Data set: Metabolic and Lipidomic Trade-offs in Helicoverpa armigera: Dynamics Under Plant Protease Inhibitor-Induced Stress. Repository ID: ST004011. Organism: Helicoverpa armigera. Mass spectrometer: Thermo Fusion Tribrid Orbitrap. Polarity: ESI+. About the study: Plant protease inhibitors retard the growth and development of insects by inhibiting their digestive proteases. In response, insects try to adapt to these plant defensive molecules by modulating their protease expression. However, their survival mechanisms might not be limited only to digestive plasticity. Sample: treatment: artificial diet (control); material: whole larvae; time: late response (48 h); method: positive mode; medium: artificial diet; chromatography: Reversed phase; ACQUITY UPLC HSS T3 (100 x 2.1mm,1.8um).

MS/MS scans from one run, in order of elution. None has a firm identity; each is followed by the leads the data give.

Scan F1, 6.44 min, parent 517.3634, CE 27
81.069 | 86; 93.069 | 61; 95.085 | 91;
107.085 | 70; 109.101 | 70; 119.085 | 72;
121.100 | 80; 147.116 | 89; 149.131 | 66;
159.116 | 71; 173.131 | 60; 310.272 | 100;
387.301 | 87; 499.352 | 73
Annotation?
Mass differences fit H2O to 499.352. Candidate ion formulas, none certain: C30H49N2O5+, score 0.73. Top candidate: [M+H]+ of C30H48N2O5. Assuming C30H49N2O5+: assigned ions: 499.352 C30H47N2O4+, 310.272 C19H36NO2+, 173.131 C13H17+, 159.116 C12H15+, 149.131 C11H17+, 147.116 C11H15+, 121.100 C9H13+, 119.085 C9H11+, 109.101 C8H13+, 107.085 C8H11+, 95.085 C7H11+, 93.069 C7H9+, 81.069 C6H9+. The spectrum may be mixed.

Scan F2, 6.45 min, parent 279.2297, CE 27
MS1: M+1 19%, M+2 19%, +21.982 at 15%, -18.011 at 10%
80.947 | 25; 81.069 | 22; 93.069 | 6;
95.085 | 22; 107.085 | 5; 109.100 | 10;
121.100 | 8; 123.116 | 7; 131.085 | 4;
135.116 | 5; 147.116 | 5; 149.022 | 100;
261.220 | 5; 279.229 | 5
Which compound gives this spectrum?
Composition C18H31O2+; not identified further. Some main peaks are unassigned, so the spectrum may be mixed.

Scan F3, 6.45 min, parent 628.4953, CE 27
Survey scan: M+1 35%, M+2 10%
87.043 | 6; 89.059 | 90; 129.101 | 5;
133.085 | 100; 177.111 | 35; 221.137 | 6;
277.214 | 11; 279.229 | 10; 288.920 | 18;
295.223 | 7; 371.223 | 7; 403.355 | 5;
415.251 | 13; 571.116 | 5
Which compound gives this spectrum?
[M+NH4]+ of C32H66O10; a weak lead is CCCCCCCCCCCCCCOCCOCCOCCOCCOCCOCCOCCOCCOCCO or something close to it. Confidence 0.63.
Candidates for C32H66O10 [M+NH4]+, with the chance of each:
CCCCCCCCCCCCCCOCCOCCOCCOCCOCCOCCOCCOCCOCCO, p=0.63
other, p=0.37
Peak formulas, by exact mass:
87.043 C4H7O2+
89.059 C4H9O2+
133.085 C6H13O3+
177.111 C8H17O4+
221.137 C10H21O5+
277.214 C18H29O2+
279.229 C18H31O2+
295.223 C18H31O3+
371.223 C16H35O9+
415.251 C18H39O10+

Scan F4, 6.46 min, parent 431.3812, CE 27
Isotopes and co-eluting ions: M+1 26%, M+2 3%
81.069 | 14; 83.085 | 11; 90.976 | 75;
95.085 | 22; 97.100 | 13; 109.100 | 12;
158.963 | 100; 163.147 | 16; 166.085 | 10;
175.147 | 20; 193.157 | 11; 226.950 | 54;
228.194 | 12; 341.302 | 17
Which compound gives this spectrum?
By mass alone: 163.147 C12H19+, 109.100 C8H13+, 97.100 C7H13+, 95.085 C7H11+, 83.085 C6H11+, 81.069 C6H9+.

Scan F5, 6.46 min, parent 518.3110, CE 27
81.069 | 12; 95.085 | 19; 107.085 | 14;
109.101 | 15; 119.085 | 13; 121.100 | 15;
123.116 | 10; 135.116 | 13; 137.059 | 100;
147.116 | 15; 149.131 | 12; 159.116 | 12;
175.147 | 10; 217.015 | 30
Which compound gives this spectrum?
Best ion formula, uncertain: C26H48NO7S+. Confidence 0.69. The spectrum may be mixed.
Peak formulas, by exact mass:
81.069 C6H9+
95.085 C7H11+
107.085 C8H11+
109.101 C8H13+
119.085 C9H11+
121.100 C9H13+
123.116 C9H15+
135.116 C10H15+
137.059 C8H9O2+
147.116 C11H15+
149.131 C11H17+
159.116 C12H15+
175.147 C13H19+
217.015 C8H9O5S+

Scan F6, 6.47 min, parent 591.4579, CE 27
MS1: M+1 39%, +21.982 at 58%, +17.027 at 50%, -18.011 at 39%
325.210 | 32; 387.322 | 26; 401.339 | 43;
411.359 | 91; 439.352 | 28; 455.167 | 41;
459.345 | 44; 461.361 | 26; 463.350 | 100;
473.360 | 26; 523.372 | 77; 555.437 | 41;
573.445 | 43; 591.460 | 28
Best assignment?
C36H63O6+; most likely C36H62O6 as [M+H]+. No structure assigned. This scan alone may not settle the call. Confidence 0.76.
Peak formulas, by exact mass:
387.322 C26H43O2+
401.339 C27H45O2+
411.359 C29H47O+
459.345 C29H47O4+
461.361 C29H49O4+
473.360 C30H49O4+
555.437 C36H59O4+
573.445 C36H61O5+
591.460 C36H63O6+ precursor

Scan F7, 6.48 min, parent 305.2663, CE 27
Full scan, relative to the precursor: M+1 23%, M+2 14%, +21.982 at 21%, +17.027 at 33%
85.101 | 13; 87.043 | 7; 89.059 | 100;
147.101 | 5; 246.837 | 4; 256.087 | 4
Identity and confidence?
C17H37O4+; most likely C17H36O4 as [M+H]+. No structure assigned. Class: Organooxygen compounds. This scan alone may not settle the call. Confidence 0.89.
Candidates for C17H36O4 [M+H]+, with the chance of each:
CCCCCCCCCCOCCOCCOCC(C)O (in silico), p=0.14
other, p=0.86
Peak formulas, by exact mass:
85.101 C6H13+
87.043 C4H7O2+
147.101 C7H15O3+

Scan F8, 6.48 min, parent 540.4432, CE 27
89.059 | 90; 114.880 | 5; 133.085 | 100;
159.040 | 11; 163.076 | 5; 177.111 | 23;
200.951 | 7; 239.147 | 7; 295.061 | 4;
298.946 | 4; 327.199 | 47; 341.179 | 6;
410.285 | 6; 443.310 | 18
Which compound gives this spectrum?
[M+NH4]+ of C28H58O8; a weak lead is CCCCCCCCCCCCCCOCCOCCOCCOCCOCCOCCOCCO or something close to it. Class: Organooxygen compounds. Confidence 0.58. The spectrum may be mixed.
Candidates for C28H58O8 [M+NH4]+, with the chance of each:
CCCCCCCCCCCCCCOCCOCCOCCOCCOCCOCCOCCO, p=0.58
other, p=0.42
Peak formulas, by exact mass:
239.147 C10H23O6+
327.199 C14H31O8+

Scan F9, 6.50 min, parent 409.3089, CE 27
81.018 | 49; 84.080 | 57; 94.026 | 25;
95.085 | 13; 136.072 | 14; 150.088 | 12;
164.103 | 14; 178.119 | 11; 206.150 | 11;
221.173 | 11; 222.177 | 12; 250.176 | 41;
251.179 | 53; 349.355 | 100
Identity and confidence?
By mass alone: 95.085 C7H11+, 84.080 C5H10N+. Often a marker: 84.080 (lysine or pipecolate immonium); isomers are possible. The spectrum may be mixed.

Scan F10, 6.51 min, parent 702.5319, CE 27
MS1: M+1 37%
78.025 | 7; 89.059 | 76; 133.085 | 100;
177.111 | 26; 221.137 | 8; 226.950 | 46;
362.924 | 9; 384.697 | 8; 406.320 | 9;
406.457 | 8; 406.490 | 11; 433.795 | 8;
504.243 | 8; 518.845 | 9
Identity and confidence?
[M+NH4]+ of C35H72O12; a weak lead is CCCCCCCCCCCCCOCCOCCOCCOCCOCCOCCOCCOCCOCCOCCOCCO or something close to it. Class: Organooxygen compounds. Confidence 0.50.
Candidates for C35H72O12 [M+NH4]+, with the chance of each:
CCCCCCCCCCCCCOCCOCCOCCOCCOCCOCCOCCOCCOCCOCCOCCO, p=0.45
other, p=0.55
Peak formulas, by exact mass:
89.059 C4H9O2+
133.085 C6H13O3+
177.111 C8H17O4+
221.137 C10H21O5+

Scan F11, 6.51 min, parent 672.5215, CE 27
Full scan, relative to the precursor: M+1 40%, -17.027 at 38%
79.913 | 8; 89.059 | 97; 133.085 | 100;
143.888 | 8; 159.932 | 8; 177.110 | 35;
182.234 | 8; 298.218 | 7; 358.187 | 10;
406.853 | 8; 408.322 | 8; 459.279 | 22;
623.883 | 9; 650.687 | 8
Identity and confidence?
C34H74NO11+; most likely C34H70O11 as [M+NH4]+. No structure assigned. Class: Organooxygen compounds. Confidence 0.88.
Candidates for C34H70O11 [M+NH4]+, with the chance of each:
CCCCCCCCCCCCCCOCCOCCOCCOCCOCCOCCOCCOCCOCCOCCO, p=0.28
CCCCCCCCCCCCC(C)OCCOCCOCCOCCOCCOCCOCCOCCOCCOCCO (in silico), p=0.05
other, p=0.67
Peak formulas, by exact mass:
89.059 C4H9O2+
133.085 C6H13O3+
177.110 C8H17O4+
459.279 C20H43O11+

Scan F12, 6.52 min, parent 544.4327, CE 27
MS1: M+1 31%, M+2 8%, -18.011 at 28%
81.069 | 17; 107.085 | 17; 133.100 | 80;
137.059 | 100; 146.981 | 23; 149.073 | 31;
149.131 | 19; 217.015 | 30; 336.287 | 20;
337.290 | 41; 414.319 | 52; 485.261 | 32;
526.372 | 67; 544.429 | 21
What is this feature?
Best ion formula, uncertain: C34H58NO4+. This scan alone may not settle the call. Confidence 0.69.
Candidates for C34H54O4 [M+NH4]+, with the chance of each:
Betulin diacetate, C=C(C)C1CCC2(COC(C)=O)CCC3(C)C(CCC4C5(C)CCC(OC(C)=O)C(C)(C)C5CCC43C)C12, p=0.20
C=C(C)C1CCC2(C)CCC3(C)C(CCC4C5(C)CCC(OC(C)=O)C(C)(COC(C)=O)C5CCC43C)C12, p=0.03
other, p=0.77
Peak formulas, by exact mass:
81.069 C6H9+
107.085 C8H11+
133.100 C10H13+
137.059 C8H9O2+
149.131 C11H17+
336.287 C21H38NO2+
544.429 C34H58NO4+ precursor

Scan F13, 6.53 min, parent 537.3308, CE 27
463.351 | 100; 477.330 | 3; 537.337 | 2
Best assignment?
Best ion formula, uncertain: C32H50KO4+. Another ion of the same compound would help confirm this. Confidence 0.67. The spectrum may be mixed.
Peak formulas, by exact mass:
463.351 C32H47O2+
537.337 C32H50KO4+ precursor

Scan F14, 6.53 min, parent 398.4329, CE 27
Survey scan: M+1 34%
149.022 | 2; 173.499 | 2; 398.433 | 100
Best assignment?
Best ion formula, uncertain: C26H56NO+. This scan alone may not settle the call.

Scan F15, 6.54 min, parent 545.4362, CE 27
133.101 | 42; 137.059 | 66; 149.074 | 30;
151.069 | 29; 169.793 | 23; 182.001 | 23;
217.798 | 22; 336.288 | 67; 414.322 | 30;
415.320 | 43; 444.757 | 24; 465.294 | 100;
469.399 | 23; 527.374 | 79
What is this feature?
By mass alone: 133.101 C10H13+. The spectrum may be mixed.

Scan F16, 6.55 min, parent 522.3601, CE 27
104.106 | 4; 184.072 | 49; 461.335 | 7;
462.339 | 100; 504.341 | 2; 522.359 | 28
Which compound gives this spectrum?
Composition C26H53NO7P+; not identified further. This scan alone may not settle the call.

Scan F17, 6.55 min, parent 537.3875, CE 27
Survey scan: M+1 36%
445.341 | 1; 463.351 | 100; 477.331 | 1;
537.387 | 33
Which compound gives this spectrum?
Best ion formula, uncertain: C33H54NaO4+. Confidence 0.58.

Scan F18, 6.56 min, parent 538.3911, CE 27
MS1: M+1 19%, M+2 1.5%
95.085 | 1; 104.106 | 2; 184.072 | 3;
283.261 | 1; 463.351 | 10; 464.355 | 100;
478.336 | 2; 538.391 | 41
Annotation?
Best ion formula, uncertain: C32H53NNaO4+. Another ion of the same compound would help confirm this.

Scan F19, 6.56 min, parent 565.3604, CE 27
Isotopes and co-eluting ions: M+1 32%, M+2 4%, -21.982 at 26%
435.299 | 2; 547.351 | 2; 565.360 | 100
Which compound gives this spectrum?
C29H54N2NaO5S+; most likely C29H54N2O5S as [M+Na]+. No structure assigned. Another ion of the same compound would help confirm this. Confidence 0.86.
Peak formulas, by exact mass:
547.351 C29H52N2NaO4S+
565.360 C29H54N2NaO5S+ precursor

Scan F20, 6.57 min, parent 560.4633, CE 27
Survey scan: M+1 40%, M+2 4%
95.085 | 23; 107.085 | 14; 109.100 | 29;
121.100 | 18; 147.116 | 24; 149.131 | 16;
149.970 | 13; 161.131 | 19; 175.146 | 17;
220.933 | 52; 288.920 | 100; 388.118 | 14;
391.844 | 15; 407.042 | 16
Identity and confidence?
By mass alone: 147.116 C11H15+, 109.100 C8H13+, 107.085 C8H11+, 95.085 C7H11+.

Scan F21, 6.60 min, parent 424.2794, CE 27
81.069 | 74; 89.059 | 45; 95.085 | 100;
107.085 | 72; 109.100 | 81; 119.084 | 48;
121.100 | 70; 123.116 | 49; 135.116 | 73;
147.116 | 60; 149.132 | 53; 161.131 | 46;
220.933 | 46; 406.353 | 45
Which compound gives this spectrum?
By mass alone: 161.131 C12H17+, 149.132 C11H17+, 147.116 C11H15+, 135.116 C10H15+, 123.116 C9H15+, 121.100 C9H13+, 109.100 C8H13+, 107.085 C8H11+, 95.085 C7H11+, 89.059 C4H9O2+, 81.069 C6H9+. Often a marker: 89.059 (polyethylene glycol unit); isomers are possible. Candidate ion formulas, none certain: C22H38N3O5+, score 0.16. The spectrum may be mixed.

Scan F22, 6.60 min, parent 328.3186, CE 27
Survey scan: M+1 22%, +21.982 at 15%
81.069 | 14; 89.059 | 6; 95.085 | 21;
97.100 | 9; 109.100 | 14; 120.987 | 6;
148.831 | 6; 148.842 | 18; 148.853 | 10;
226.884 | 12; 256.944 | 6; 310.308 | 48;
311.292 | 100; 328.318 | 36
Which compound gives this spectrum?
[M+H]+ of C20H41NO2; a weak lead is NAE 18:0, CCCCCCCCCCCCCCCCCC(=O)NCCO or something close to it. Confidence 0.58.
Candidates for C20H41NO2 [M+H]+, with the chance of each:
NAE 18:0, CCCCCCCCCCCCCCCCCC(=O)NCCO, p=0.34
other, p=0.66
Peak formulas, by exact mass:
81.069 C6H9+
95.085 C7H11+
97.100 C7H13+
109.100 C8H13+
310.308 C20H40NO+
311.292 C20H39O2+
328.318 C20H42NO2+ precursor

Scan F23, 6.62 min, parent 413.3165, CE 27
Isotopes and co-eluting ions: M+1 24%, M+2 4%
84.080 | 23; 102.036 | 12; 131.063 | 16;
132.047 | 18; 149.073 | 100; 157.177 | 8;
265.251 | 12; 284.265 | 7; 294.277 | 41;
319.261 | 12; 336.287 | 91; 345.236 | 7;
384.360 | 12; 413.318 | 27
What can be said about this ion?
C23H45N2O2S+; most likely C23H44N2O2S as [M+H]+. No structure assigned. This scan alone may not settle the call. Confidence 0.82.
Candidates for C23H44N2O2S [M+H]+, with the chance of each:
CCCCCCCCC=CCCCCCCCC(=O)NCCC(=O)NCCS (in silico), p=0.15
other, p=0.85
Peak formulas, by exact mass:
84.080 C5H10N+
102.036 C4H8NS+
131.063 C5H11N2S+
132.047 C5H10NOS+
149.073 C5H13N2OS+
265.251 C18H33O+
294.277 C19H36NO+
319.261 C21H35O2+
336.287 C21H38NO2+
413.318 C23H45N2O2S+ precursor

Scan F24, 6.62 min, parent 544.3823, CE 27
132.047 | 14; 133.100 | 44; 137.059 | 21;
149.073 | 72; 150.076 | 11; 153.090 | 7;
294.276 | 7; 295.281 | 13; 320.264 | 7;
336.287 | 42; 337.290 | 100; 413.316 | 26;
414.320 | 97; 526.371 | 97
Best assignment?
C29H55N2O5S+; most likely C29H54N2O5S as [M+H]+. No structure assigned. Class: Fatty Acyls. The selected precursor is its M+1 isotope peak. Confidence 0.87. The spectrum may be mixed.

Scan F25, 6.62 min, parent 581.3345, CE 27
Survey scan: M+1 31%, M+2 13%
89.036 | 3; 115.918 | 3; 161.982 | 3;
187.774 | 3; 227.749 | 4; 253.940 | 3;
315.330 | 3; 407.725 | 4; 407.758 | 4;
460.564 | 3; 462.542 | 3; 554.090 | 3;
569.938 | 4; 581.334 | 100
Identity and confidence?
Best ion formula, uncertain: C29H54KN2O5S+. Another ion of the same compound would help confirm this.

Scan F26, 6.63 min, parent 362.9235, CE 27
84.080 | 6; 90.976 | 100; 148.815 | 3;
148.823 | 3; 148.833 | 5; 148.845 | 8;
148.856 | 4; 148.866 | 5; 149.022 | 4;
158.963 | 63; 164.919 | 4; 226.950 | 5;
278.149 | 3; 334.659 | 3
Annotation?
Likely inorganic or metal-containing ion. Confidence 0.80.

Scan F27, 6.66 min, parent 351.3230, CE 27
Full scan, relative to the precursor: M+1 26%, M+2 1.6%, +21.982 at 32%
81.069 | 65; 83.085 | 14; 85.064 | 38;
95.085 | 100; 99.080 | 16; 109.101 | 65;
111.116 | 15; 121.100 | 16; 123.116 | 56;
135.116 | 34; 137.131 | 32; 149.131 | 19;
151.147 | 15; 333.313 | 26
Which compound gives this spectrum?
Best ion formula, uncertain: C23H43O2+. Confidence 0.77.
Peak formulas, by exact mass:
81.069 C6H9+
83.085 C6H11+
85.064 C5H9O+
95.085 C7H11+
99.080 C6H11O+
109.101 C8H13+
111.116 C8H15+
121.100 C9H13+
123.116 C9H15+
135.116 C10H15+
137.131 C10H17+
149.131 C11H17+
151.147 C11H19+
333.313 C23H41O+

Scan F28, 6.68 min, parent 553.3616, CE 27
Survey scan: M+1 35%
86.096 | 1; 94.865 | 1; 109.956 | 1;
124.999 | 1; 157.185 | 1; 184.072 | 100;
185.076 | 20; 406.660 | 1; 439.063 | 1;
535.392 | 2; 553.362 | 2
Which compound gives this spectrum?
Candidate ion formulas, none certain: C26H54N2O8P+, score 0.20.

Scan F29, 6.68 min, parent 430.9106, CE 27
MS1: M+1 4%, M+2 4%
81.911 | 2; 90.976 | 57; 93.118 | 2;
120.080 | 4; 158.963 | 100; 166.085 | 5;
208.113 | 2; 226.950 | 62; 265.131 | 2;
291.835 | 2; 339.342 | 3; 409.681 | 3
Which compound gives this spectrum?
Likely inorganic or metal-containing ion. Confidence 0.80.
